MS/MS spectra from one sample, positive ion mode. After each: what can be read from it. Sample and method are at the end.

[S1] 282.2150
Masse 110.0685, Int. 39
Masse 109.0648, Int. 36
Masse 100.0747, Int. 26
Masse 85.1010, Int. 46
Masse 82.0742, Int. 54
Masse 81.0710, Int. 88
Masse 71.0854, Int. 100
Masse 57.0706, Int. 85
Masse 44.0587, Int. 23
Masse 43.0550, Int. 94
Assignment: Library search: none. No confident formula. Low-mass fragments fit 85.1010 C6H13+, 81.0710 C6H9+, 71.0854 C5H11+, 57.0706 C4H9+, 43.0550 C3H7+. Observed at 66.3 min.

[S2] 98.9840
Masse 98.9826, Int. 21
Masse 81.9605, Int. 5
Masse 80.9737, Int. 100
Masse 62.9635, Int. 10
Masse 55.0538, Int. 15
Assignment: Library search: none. No confident formula. Precursor loses H2O to 80.9737, 2 H2O to 62.9635. Observed at 75.0 min.

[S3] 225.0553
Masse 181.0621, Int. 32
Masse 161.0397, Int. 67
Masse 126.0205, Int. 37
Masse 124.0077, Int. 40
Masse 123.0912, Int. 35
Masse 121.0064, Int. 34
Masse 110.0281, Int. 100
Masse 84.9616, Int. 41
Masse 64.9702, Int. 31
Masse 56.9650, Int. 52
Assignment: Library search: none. No confident formula. Precursor loses CH2O2 + H2O to 161.0397. Observed at 64.9 min.

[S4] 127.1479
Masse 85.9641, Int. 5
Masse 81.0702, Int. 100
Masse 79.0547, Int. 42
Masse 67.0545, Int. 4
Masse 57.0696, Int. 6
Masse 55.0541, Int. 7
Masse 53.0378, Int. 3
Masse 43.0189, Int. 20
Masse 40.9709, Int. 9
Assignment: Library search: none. No confident formula. Low-mass fragments fit 57.0696 C4H9+, 55.0541 C4H7+. Observed at 64.9 min.

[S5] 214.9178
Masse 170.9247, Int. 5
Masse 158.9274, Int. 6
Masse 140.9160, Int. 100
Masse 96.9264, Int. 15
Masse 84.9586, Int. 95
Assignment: Likely inorganic or metal-containing ion. Observed at 64.9 min.

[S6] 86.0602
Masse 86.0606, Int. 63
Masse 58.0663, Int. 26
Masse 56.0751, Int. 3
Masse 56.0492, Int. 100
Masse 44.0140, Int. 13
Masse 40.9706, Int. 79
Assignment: Likely formula C4H7NO ([M+H]+, ion C4H8NO+). Observed at 65.0 min.
Peak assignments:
  44.0140 = CH2NO+ loss of C3H6
  56.0492 = C3H6N+ loss of CH2O
  58.0663 = C3H8N+ loss of CO
  86.0606 = C4H8NO+ precursor
Possible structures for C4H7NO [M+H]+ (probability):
  2-Methyl-2-oxazoline, CC1=NCCO1 (14%)
  1-oxa-5-azaspiro[2.3]hexane, C1NCC12CO2 (3%)
  not listed (83%)

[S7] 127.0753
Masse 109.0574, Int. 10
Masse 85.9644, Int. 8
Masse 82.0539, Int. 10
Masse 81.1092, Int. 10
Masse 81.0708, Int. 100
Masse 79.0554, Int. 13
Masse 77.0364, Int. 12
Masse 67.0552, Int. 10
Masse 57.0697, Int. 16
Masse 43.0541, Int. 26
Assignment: Likely formula C7H10O2 ([M+H]+, ion C7H11O2+). Observed at 65.0 min.
Peak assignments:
  43.0541 = C3H7+ loss of C4H4O2
  57.0697 = C4H9+ loss of C3H2O2
  67.0552 = C5H7+ loss of C2H4O2
  79.0554 = C6H7+ loss of CH4O2
  81.0708 = C6H9+ loss of CH2O2

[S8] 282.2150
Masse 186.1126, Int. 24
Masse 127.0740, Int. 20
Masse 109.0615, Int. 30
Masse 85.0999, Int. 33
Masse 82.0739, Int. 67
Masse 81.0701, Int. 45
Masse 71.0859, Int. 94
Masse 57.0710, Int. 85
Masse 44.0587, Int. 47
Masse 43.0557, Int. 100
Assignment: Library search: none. No confident formula. Low-mass fragments fit 85.0999 C6H13+, 71.0859 C5H11+, 57.0710 C4H9+, 43.0557 C3H7+. Observed at 75.8 min.

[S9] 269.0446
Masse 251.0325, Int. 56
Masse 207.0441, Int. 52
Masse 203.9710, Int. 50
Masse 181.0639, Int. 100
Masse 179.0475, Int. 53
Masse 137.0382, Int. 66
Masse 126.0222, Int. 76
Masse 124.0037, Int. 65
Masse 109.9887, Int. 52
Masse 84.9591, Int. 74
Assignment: Likely calcium adduct ion: CaC9H13N2O5+. Observed at 64.9 min.

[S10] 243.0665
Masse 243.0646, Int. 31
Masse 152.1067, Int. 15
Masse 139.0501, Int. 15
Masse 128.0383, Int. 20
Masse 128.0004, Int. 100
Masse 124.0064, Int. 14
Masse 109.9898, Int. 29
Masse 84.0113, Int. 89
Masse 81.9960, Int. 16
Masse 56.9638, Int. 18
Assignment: Likely calcium adduct ion: CaC8H15N2O4+. Observed at 65.0 min.

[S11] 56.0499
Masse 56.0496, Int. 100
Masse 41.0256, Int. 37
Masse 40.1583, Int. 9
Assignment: Tentative composition C3H6N+. Possibly formed in the source. Observed at 65.0 min.

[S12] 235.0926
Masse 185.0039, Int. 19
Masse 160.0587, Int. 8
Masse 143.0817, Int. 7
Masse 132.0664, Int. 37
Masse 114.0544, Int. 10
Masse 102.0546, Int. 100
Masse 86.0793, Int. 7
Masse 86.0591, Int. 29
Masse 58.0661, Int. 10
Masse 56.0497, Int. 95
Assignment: Tentatively Ethylenediaminetriacetic acid, O=C(O)CNCCN(CC(=O)O)CC(=O)O or a related isomer (C8H14N2O6, [M+H]+). Observed at 64.9 min.
Peak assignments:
  56.0497 = C3H6N+
  58.0661 = C3H8N+
  86.0591 = C4H8NO+
  102.0546 = C4H8NO2+
  114.0544 = C5H8NO2+
  132.0664 = C5H10NO3+
  143.0817 = C6H11N2O2+ loss of C2H4O4
Possible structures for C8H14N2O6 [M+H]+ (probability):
  Ethylenediaminetriacetic acid, O=C(O)CNCCN(CC(=O)O)CC(=O)O (38%)
  not listed (62%)

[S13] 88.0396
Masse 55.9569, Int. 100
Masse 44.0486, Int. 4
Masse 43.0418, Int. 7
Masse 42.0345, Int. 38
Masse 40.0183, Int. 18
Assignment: Likely formula C3H5NO2 ([M+H]+, ion C3H6NO2+). Much of the strong signal is not assigned to this ion. Observed at 65.0 min.

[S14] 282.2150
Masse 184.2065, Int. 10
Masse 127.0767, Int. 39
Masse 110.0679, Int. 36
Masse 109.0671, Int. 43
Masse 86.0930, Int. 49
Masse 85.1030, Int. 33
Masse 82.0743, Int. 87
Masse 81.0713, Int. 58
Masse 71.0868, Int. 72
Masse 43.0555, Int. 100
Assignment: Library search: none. No confident formula. Low-mass fragments fit 81.0713 C6H9+, 71.0868 C5H11+, 43.0555 C3H7+. Observed at 68.3 min.

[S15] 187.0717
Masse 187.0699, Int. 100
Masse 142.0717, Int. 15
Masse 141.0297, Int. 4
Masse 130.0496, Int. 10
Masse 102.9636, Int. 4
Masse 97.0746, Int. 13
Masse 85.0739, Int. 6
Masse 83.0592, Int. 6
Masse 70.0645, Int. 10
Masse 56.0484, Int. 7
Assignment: Composition C7H11N2O4+; not identified further. Class: Carboxylic acids and derivatives. Observed at 64.9 min.
Peak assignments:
  56.0484 = C3H6N+
  70.0645 = C4H8N+
  83.0592 = C4H7N2+
  97.0746 = C5H9N2+ loss of C2H2O4
  130.0496 = C5H8NO3+ loss of C2H3NO
  141.0297 = C5H5N2O3+ loss of C2H6O
  187.0699 = C7H11N2O4+ precursor

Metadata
Sample origin: Homo sapiens
Mass spectrometer: 6545 Q-TOF LC/MS
Study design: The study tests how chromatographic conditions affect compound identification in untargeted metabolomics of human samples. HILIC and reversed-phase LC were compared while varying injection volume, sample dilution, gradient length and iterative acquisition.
Dose: 10 uL injection
Gradient duration: 120 min
Project: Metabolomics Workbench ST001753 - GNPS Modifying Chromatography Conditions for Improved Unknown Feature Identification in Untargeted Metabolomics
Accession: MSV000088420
